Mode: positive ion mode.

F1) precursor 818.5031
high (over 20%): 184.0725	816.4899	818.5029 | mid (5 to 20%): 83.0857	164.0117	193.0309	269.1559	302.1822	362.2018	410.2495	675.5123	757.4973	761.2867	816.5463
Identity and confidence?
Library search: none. No formula scored well. Small ions: 83.0857 C6H11+. RT = 9.7 min

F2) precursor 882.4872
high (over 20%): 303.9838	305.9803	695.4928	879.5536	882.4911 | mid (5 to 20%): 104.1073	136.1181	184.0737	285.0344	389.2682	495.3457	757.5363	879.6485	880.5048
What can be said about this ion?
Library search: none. No formula scored well. Small ions: 104.1073 C5H14NO+. Often a marker: 104.1073 (choline); isomers are possible. RT = 10.5 min

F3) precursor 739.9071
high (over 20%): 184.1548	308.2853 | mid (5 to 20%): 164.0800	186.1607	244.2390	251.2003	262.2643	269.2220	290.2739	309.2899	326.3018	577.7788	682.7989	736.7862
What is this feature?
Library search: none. No formula scored well. RT = 11.5 min

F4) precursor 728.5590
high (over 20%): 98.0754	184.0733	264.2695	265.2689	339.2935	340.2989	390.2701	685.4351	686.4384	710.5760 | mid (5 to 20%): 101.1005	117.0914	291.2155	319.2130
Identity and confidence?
Ion C41H79NO7P+, likely [M+H]+ of C41H78NO7P; structure open. RT = 12.1 min

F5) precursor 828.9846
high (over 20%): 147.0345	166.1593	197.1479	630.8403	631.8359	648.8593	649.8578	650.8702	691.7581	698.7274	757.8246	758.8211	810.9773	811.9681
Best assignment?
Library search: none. No formula scored well. Mass differences fit H2O to 810.9773. Small ions: 166.1593 C11H20N+. RT = 12.8 min

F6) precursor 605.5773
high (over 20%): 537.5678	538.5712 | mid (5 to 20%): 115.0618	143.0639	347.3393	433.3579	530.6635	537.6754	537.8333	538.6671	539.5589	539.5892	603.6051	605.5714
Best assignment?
Likely inorganic or metal-containing ion. Estimated probability 0.65. RT = 13.0 min

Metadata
Source: Mus musculus
MS platform: maXis
Sample metadata: health: healthy; method: extraction methanol-water (1:1); C18 positive ESI; genotype: germ free; sex: female; extract: methanol-water (1:1)
Study: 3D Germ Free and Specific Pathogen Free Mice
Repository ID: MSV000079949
